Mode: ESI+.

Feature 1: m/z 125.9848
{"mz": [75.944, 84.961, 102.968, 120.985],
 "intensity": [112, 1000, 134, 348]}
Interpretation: Likely calcium adduct ion: CaC3H4NO2+. It comes off at 54 s.

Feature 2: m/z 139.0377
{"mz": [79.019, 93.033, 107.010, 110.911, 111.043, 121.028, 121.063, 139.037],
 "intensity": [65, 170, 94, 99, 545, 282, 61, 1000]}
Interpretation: Losses from the precursor: H2O to 121.028, CO to 111.043, CH2O2 to 93.033. It comes off at 55 s.

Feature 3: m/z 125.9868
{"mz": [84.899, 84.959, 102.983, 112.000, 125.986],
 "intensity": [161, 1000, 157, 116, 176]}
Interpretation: Likely inorganic or metal-containing ion. It comes off at 58 s.

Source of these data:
Source: Rosmarinus officinalis
Instrument: Maxis II qTOF
Method: Maxis II qTOF
Material: leaf
Setting: plant zone 6
Study: Rosmarinus officinalis - Rosemary plant - 3D molecular cartography
Repository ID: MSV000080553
